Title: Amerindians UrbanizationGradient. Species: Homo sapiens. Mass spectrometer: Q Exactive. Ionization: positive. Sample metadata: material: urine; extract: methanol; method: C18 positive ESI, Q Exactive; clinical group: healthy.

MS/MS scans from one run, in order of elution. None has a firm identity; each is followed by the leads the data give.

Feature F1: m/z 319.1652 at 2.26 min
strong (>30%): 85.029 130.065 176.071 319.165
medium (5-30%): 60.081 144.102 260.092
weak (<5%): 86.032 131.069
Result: [M+H]+ of C17H22N2O4; best candidate, uncertain: C[N+](C)(C)CC(CC(=O)[O-])OC(=O)Cc1c[nH]c2ccccc12. Class: Indoles and derivatives.
Ranked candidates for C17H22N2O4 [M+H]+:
- C[N+](C)(C)CC(CC(=O)[O-])OC(=O)Cc1c[nH]c2ccccc12, p=0.63
- something else, p=0.37
Assigned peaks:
- 60.081 C3H10N+
- 85.029 C4H5O2+
- 130.065 C9H8N+
- 144.102 C7H14NO2+
- 176.071 C10H10NO2+
- 260.092 C14H14NO4+ (C3H9N lost)
- 319.165 precursor

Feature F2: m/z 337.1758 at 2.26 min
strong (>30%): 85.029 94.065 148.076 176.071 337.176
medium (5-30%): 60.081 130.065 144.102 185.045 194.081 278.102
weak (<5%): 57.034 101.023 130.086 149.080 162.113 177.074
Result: Best ion formula, uncertain: C17H25N2O5+.
Ranked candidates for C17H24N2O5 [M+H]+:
- C[N+](C)(C)CC(CC(=O)[O-])OC(=O)CCC(=O)Nc1ccccc1 (in silico), p=0.14
- something else, p=0.86
Assigned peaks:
- 60.081 C3H10N+
- 85.029 C4H5O2+
- 94.065 C6H8N+
- 130.065 C9H8N+
- 144.102 C7H14NO2+
- 148.076 C9H10NO+
- 176.071 C10H10NO2+
- 185.045 C8H9O5+
- 194.081 C10H12NO3+
- 278.102 C14H16NO5+ (C3H9N lost)
- 337.176 precursor

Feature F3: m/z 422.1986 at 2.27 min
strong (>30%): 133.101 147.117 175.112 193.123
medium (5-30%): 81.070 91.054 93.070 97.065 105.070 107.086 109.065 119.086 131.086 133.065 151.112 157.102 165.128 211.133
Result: Low-mass fragments fit 165.128 C11H17O+, 157.102 C12H13+, 151.112 C10H15O+, 147.117 C11H15+, 133.101 C10H13+, 131.086 C10H11+, 119.086 C9H11+, 107.086 C8H11+, 105.070 C8H9+, 93.070 C7H9+, 91.054 C7H7+, 81.070 C6H9+. Tentative formulas, best first: C22H32NO5S+ (score 0.10, explains 97%).

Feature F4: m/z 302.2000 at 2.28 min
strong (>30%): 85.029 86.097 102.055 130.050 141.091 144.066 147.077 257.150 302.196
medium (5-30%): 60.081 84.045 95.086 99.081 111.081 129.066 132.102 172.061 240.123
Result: Low-mass fragments fit 102.055 C4H8NO2+, 95.086 C7H11+, 86.097 C5H12N+, 85.029 C4H5O2+, 84.045 C4H6NO+, 60.081 C3H10N+. Possible markers: 86.097 (leucine or isoleucine immonium), 85.029 (the acylcarnitine marker), 84.045 (glutamate or glutamine fragment).

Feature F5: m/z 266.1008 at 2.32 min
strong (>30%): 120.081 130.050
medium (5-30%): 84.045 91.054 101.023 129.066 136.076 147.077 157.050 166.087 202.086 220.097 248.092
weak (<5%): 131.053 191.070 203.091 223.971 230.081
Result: [M+H]+ of C13H15NO5; best candidate, uncertain: N-succinyl-phenylalanine, O=C(O)CCC(=O)NC(Cc1ccccc1)C(=O)O. Class: Carboxylic acids and derivatives.
Ranked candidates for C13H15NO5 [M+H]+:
- N-succinyl-phenylalanine, O=C(O)CCC(=O)NC(Cc1ccccc1)C(=O)O, p=0.70
- something else, p=0.30
Assigned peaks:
- 84.045 C4H6NO+
- 91.054 C7H7+
- 101.023 C4H5O3+
- 120.081 C8H10N+
- 130.050 C5H8NO3+
- 136.076 C8H10NO+
- 157.050 C7H9O4+
- 166.087 C9H12NO2+
- 202.086 C12H12NO2+ (CH2O2 + H2O lost)
- 220.097 C12H14NO3+ (CH2O2 lost)
- 248.092 C13H14NO4+ (H2O lost)

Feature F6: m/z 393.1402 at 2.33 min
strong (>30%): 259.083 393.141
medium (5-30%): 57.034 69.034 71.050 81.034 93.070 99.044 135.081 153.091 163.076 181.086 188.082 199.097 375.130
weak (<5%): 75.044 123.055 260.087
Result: C17H21N4O7+; most likely C17H20N4O7 as [M+H]+. No structure assigned. Class: Pteridines and derivatives.
Ranked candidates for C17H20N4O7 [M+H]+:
- Cc1cc2nc3c(=O)[nH]c(=O)nc-3n(CC(O)C(O)C(O)CO)c2cc1CO, p=0.06
- Riboflavol, Cc1cc2nc3c(=O)n(O)c(=O)nc-3n(CC(O)C(O)C(O)CO)c2cc1C, p=0.05
- Cc1cc2c(nc3c(=O)[nH]c(=O)nc-3n2CC(O)C(O)C(O)CO)c(O)c1C (in silico), p=0.03
- something else, p=0.86
Assigned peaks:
- 57.034 C3H5O+
- 69.034 C4H5O+
- 71.050 C4H7O+
- 75.044 C3H7O2+
- 81.034 C5H5O+
- 93.070 C7H9+
- 99.044 C5H7O2+
- 123.055 C6H7N2O+
- 135.081 C9H11O+
- 153.091 C9H13O2+
- 163.076 C10H11O2+
- 181.086 C10H13O3+
- 188.082 C10H10N3O+
- 199.097 C10H15O4+
- 375.130 C17H19N4O6+ (H2O lost)
- 393.141 precursor

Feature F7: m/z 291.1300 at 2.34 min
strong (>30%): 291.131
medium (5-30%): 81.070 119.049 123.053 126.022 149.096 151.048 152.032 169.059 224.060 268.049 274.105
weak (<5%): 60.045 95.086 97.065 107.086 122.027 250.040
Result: C13H20N2NaO4+; most likely C13H20N2O4 as [M+Na]+. No structure assigned.
Assigned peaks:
- 60.045 C2H6NO+
- 81.070 C6H9+
- 95.086 C7H11+
- 97.065 C6H9O+
- 107.086 C8H11+
- 119.049 C8H7O+
- 123.053 C4H8N2NaO+
- 149.096 C10H13O+
- 151.048 C5H8N2NaO2+
- 152.032 C5H7NNaO3+
- 169.059 C5H10N2NaO3+
- 274.105 C13H17NNaO4+ (NH3 lost)
- 291.131 precursor

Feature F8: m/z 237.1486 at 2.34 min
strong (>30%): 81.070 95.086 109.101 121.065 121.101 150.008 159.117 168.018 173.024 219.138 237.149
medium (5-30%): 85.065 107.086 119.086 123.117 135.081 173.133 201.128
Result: The ion is C14H21O3+.
Assigned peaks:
- 81.070 C6H9+
- 85.065 C5H9O+
- 95.086 C7H11+
- 107.086 C8H11+
- 109.101 C8H13+
- 119.086 C9H11+
- 121.065 C8H9O+
- 121.101 C9H13+
- 123.117 C9H15+
- 135.081 C9H11O+
- 159.117 C12H15+ (C2H6O3 lost)
- 173.133 C13H17+ (CH2O2 + H2O lost)
- 201.128 C14H17O+ (2 H2O lost)
- 219.138 C14H19O2+ (H2O lost)
- 237.149 precursor

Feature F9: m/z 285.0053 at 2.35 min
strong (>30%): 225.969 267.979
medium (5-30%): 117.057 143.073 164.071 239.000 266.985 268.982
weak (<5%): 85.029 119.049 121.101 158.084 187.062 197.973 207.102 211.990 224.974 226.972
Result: Best ion formula, uncertain: C11H12BrN2O2+. The selected precursor is its M+2 isotope peak.

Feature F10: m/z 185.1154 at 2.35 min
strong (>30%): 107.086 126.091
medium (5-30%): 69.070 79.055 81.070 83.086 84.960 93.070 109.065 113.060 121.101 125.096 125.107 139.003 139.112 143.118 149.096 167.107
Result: The ion is C10H17O3+.
Assigned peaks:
- 69.070 C5H9+
- 79.055 C6H7+
- 81.070 C6H9+
- 83.086 C6H11+
- 93.070 C7H9+ (C3H8O3 lost)
- 107.086 C8H11+ (C2H6O3 lost)
- 109.065 C7H9O+ (C3H8O2 lost)
- 113.060 C6H9O2+ (C4H8O lost)
- 121.101 C9H13+ (CH2O2 + H2O lost)
- 125.096 C8H13O+ (C2H4O2 lost)
- 139.112 C9H15O+ (CH2O2 lost)
- 149.096 C10H13O+ (2 H2O lost)
- 167.107 C10H15O2+ (H2O lost)

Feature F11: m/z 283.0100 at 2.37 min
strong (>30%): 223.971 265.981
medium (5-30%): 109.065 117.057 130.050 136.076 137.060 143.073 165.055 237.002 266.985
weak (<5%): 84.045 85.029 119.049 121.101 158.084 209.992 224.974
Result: Best ion formula, uncertain: C11H12BrN2O2+.
Assigned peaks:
- 109.065 C7H9O+
- 117.057 C8H7N+•
- 119.049 C8H7O+
- 136.076 C8H10NO+
- 137.060 C8H9O2+
- 143.073 C10H9N+•
- 223.971 C9H7BrNO+ (C2H5NO lost)
- 237.002 C10H10BrN2+ (CH2O2 lost)
- 265.981 C11H9BrNO2+ (NH3 lost)

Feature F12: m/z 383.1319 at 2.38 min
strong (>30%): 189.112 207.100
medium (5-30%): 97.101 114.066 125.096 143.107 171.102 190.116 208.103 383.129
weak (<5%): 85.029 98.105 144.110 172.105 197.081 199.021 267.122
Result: C16H24NaO9+; most likely C16H24O9 as [M+Na]+. No structure assigned.
Assigned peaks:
- 97.101 C7H13+
- 125.096 C8H13O+
- 143.107 C8H15O2+
- 171.102 C9H15O3+
- 189.112 C9H17O4+
- 207.100 C10H16NaO3+
- 383.129 precursor

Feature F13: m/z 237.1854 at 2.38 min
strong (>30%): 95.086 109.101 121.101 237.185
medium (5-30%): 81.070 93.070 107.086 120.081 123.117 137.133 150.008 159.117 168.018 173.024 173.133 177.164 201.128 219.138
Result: Neutral losses: C2H4O2 to 177.164. Tentative formulas, best first: C15H25O2+ (score 0.81, explains 70%). Under C15H25O2+: fragments: 177.164 C13H21+, 173.133 C13H17+, 159.117 C12H15+, 137.133 C10H17+, 123.117 C9H15+, 121.101 C9H13+, 109.101 C8H13+, 107.086 C8H11+, 95.086 C7H11+, 93.070 C7H9+, 81.070 C6H9+.

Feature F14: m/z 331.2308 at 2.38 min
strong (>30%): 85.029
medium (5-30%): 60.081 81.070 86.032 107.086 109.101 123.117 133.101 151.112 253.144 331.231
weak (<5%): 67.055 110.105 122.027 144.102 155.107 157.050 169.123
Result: Probably CAR 10:1;O, C17H31NO5, as [M+H]+. The selected precursor is its M+1 isotope peak.

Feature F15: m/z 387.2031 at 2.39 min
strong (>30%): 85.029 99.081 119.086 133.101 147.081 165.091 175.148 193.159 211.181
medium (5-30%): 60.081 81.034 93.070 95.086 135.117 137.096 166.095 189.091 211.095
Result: C19H31O8+; most likely C19H30O8 as [M+H]+. No structure assigned. A better scan would help confirm this.
Assigned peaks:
- 81.034 C5H5O+
- 85.029 C4H5O2+
- 93.070 C7H9+
- 95.086 C7H11+
- 99.081 C6H11O+
- 119.086 C9H11+
- 133.101 C10H13+
- 135.117 C10H15+
- 137.096 C9H13O+
- 147.081 C10H11O+
- 165.091 C10H13O2+
- 175.148 C13H19+
- 189.091 C12H13O2+
- 193.159 C13H21O+

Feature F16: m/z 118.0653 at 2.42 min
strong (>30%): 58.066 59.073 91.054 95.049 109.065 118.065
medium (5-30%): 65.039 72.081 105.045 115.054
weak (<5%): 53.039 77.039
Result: The ion is C8H8N+. Possibly formed in the source.

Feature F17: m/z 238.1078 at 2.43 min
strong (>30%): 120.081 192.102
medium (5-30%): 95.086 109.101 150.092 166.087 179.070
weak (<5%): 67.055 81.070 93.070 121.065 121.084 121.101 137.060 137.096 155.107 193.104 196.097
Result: C12H16NO4+; most likely C12H15NO4 as [M+H]+. No structure assigned.
Ranked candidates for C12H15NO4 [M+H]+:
- N-lactoyl-phenylalanine, CC(O)C(=O)NC(Cc1ccccc1)C(=O)O, p=0.21
- something else, p=0.79
Assigned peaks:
- 95.086 C7H11+
- 109.101 C8H13+
- 120.081 C8H10N+
- 150.092 C9H12NO+ (C3H4O3 lost)
- 155.107 C9H15O2+ (C3HNO2 lost)
- 166.087 C9H12NO2+ (C3H4O2 lost)
- 179.070 C10H11O3+ (C2H5NO lost)
- 192.102 C11H14NO2+ (CH2O2 lost)

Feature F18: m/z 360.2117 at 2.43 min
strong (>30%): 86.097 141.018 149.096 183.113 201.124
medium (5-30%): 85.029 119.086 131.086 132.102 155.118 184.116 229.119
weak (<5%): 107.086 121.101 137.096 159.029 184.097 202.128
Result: C16H30N3O6+; most likely C16H29N3O6 as [M+H]+. No structure assigned. A better scan would help confirm this.
Assigned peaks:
- 85.029 C4H5O2+
- 86.097 C5H12N+
- 119.086 C9H11+
- 121.101 C9H13+
- 131.086 C10H11+
- 132.102 C6H14NO2+
- 137.096 C9H13O+
- 141.018 C6H5O4+
- 149.096 C10H13O+
- 155.118 C8H15N2O+
- 159.029 C6H7O5+
- 183.113 C9H15N2O2+
- 184.097 C9H14NO3+
- 201.124 C9H17N2O3+
- 229.119 C10H17N2O4+

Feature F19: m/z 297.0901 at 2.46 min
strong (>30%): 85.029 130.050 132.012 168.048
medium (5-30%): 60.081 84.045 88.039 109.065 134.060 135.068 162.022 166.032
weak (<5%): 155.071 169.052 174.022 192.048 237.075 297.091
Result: Neutral losses: C5H7NO3 to 168.048. Tentative formulas, best first: C13H17N2O4S+ (score 0.70, explains 97%). The first would be C13H16N2O4S as [M+H]+. Under C13H17N2O4S+: peaks explained: 174.022 C6H8NO3S+, 168.048 C8H10NOS+, 166.032 C8H8NOS+, 162.022 C5H8NO3S+, 155.071 C8H11O3+, 134.060 C8H8NO+, 132.012 C4H6NO2S+, 130.050 C5H8NO3+, 109.065 C7H9O+, 88.039 C3H6NO2+, 85.029 C4H5O2+, 84.045 C4H6NO+, 60.081 C3H10N+.

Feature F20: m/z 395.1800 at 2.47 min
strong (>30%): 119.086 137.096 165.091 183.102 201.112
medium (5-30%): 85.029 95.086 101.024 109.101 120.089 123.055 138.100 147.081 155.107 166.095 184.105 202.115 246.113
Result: Low-mass fragments fit 119.086 C9H11+, 109.101 C8H13+, 101.024 C4H5O3+, 95.086 C7H11+, 85.029 C4H5O2+.

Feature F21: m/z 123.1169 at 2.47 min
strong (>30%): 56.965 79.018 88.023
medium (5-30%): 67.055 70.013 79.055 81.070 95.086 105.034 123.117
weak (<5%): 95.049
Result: Best ion formula, uncertain: C9H15+. Much of the strong signal is not assigned to this ion.

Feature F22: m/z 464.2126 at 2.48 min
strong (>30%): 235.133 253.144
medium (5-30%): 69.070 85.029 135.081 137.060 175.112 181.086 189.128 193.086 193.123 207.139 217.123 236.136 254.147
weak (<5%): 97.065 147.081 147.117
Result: Low-mass fragments fit 85.029 C4H5O2+, 69.070 C5H9+.

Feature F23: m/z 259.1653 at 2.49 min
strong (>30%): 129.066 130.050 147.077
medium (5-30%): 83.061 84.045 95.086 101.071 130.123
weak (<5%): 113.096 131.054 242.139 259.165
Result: [M+H]+ of C12H22N2O4; a weak lead is 4-methylhexanoylglutamine, CCC(C)CCC(=O)NC(CCC(N)=O)C(=O)O or something close to it.
Ranked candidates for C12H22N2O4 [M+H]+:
- Gln-C7:0, CCCCCCC(=O)NC(CCC(N)=O)C(=O)O, p=0.30
- 4-methylhexanoylglutamine, CCC(C)CCC(=O)NC(CCC(N)=O)C(=O)O, p=0.14
- CC(C)CCCC(=O)NC(CCC(N)=O)C(=O)O (in silico), p=0.04
- something else, p=0.52
Assigned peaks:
- 83.061 C4H7N2+
- 84.045 C4H6NO+
- 95.086 C7H11+
- 101.071 C4H9N2O+
- 129.066 C5H9N2O2+
- 130.050 C5H8NO3+
- 130.123 C7H16NO+
- 147.077 C5H11N2O3+
- 259.165 precursor

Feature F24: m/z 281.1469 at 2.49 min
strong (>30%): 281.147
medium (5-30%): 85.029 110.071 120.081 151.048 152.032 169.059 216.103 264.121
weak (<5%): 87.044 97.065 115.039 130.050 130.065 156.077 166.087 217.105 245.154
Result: Likely Gln-C7:0, CCCCCCC(=O)NC(CCC(N)=O)C(=O)O or a close isomer (C12H22N2O4, [M+Na]+). Class: Carboxylic acids and derivatives.
Assigned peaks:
- 85.029 C4H5O2+
- 87.044 C4H7O2+
- 97.065 C6H9O+
- 115.039 C5H7O3+
- 120.081 C8H10N+
- 130.050 C5H8NO3+
- 130.065 C9H8N+
- 151.048 C5H8N2NaO2+
- 152.032 C5H7NNaO3+
- 166.087 C9H12NO2+
- 169.059 C5H10N2NaO3+
- 264.121 C12H19NNaO4+ (NH3 lost)
- 281.147 precursor

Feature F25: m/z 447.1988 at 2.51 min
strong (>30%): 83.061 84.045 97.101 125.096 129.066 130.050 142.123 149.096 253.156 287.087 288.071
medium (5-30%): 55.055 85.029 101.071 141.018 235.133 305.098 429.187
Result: Best ion formula, uncertain: C19H31N2O10+.
Assigned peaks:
- 55.055 C4H7+
- 83.061 C4H7N2+
- 84.045 C4H6NO+
- 85.029 C4H5O2+
- 97.101 C7H13+
- 101.071 C4H9N2O+
- 125.096 C8H13O+
- 129.066 C5H9N2O2+
- 130.050 C5H8NO3+
- 141.018 C6H5O4+
- 142.123 C8H16NO+
- 149.096 C10H13O+
- 235.133 C14H19O3+
- 253.156 C13H21N2O3+
- 287.087 C11H15N2O7+
- 288.071 C11H14NO8+
- 305.098 C11H17N2O8+
- 429.187 C19H29N2O9+ (H2O lost)
